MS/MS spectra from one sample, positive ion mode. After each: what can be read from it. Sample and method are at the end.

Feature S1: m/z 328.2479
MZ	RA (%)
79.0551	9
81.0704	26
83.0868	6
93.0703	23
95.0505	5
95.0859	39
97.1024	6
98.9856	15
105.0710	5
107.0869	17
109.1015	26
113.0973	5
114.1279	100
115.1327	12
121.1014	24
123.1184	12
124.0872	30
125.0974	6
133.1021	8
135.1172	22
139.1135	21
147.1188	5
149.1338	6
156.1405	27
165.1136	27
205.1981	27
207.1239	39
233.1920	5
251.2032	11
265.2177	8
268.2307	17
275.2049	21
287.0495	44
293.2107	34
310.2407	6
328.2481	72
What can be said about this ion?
The ion is C18H34NO4+. RT 4.6 min.

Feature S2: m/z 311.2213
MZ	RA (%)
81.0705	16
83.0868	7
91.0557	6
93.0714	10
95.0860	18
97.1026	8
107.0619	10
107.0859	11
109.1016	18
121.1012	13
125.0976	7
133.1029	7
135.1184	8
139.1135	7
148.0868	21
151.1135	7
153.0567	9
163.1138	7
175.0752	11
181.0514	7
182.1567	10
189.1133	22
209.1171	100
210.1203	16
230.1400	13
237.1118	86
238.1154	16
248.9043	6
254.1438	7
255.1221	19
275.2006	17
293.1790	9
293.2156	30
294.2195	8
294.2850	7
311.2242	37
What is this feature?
The ion is C18H31O4+. A better scan would help confirm this. RT 4.6 min.

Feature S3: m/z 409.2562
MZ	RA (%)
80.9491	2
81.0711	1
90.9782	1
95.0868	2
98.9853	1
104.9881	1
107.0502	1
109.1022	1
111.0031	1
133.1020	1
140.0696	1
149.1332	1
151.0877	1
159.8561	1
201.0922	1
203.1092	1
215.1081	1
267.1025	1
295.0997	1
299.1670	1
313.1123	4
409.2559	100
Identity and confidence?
Low-mass fragments fit 149.1332 C11H17+, 133.1020 C10H13+, 109.1022 C8H13+, 107.0502 C7H7O+. RT 4.6 min.

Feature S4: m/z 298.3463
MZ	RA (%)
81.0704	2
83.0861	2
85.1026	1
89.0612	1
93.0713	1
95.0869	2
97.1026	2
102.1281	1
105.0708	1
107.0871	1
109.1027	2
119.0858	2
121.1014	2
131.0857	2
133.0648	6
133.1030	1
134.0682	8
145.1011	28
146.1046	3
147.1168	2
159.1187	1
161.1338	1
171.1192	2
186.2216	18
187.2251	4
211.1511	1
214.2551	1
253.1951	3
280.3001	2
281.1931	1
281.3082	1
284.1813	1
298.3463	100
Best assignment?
Ion formula probably C20H44N+. RT 4.6 min.

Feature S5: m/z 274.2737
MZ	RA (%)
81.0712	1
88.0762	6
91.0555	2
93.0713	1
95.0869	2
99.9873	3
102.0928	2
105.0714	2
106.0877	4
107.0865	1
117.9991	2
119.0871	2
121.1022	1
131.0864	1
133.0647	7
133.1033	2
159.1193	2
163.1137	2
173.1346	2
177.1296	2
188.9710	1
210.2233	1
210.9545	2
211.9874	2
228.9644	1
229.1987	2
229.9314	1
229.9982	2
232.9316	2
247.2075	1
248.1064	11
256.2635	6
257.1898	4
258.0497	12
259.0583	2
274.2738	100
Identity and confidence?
The ion is C16H36NO2+. A better scan would help confirm this. RT 4.6 min.

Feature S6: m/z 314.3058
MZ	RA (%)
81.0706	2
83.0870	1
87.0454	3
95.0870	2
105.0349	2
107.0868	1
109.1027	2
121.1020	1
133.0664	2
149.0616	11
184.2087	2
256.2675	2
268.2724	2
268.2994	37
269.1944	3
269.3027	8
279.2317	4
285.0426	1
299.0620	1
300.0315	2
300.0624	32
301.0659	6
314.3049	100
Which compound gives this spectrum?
Ion formula probably C19H40NO2+. A better scan would help confirm this. RT 4.6 min.

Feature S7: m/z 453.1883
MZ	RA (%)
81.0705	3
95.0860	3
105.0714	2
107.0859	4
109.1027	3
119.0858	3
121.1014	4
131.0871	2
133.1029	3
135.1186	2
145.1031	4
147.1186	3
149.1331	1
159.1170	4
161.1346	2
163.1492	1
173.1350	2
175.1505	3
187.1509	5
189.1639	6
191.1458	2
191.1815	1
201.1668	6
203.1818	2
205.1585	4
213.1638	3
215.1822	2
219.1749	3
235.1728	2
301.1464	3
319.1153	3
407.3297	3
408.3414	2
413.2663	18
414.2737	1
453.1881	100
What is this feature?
Low-mass fragments fit 163.1492 C12H19+, 159.1170 C12H15+, 149.1331 C11H17+, 121.1014 C9H13+, 119.0858 C9H11+, 107.0859 C8H11+, 95.0860 C7H11+, 81.0705 C6H9+. RT 4.6 min.

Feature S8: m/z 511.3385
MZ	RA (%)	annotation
80.9485	2
81.0709	2	C6H9+
89.0604	2
93.0708	2	C7H9+
95.0863	1	C7H11+
99.0450	2	C5H7O2+
102.0559	2
109.0656	2	C7H9O+
121.1023	2	C9H13+
130.0872	2
147.1141	2
149.1338	1
161.0967	1	C11H13O+
175.0757	1	C11H11O2+
177.9809	1
185.1337	1	C14H17+
187.1487	2	C14H19+
199.0750	11	C13H11O2+
200.0797	2
200.2385	7
203.1438	2	C14H19O+
204.0978	1
214.2273	2
215.1447	1	C15H19O+
217.1225	2	C14H17O2+
226.0425	1
231.1400	3
236.1503	2
249.1504	3	C15H21O3+
267.1010	2
341.3070	2	C21H41O3+
453.1983	2
467.3533	7	C29H48NaO3+
468.3567	3
511.3425	100	C30H48NaO5+ (precursor)
Annotation?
Ion formula probably C30H48NaO5+. Estimated probability 0.66. RT 4.6 min.
Structure candidates for C30H48O5 [M+Na]+, most likely first: 36% euscaphic acid, CC1CCC2(C(=O)O)CCC3(C)C(=CCC4C5(C)CC(O)C(O)C(C)(C)C5CCC43C)C2C1(C)O; 12% Asiatic Acid, CC1CCC2(C(=O)O)CCC3(C)C(=CCC4C5(C)CC(O)C(O)C(C)(CO)C5CCC43C)C2C1C; 4% bayogenin, CC1(C)CCC2(C(=O)O)CCC3(C)C(=CCC4C5(C)CC(O)C(O)C(C)(CO)C5CCC43C)C2C1; 48% other

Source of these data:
Source given for the study: Homo sapiens
Acquired on: Q Exactive
Preparation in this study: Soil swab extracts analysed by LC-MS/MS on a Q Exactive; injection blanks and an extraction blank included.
Run details: material: soil beneath corpse left hip; health: post rupture; time: 6 days since placement; setting: pine forest; treatment: corpse decomposition
Dataset: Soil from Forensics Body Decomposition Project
Keywords: Corpse, Swab, Decomposition
Repository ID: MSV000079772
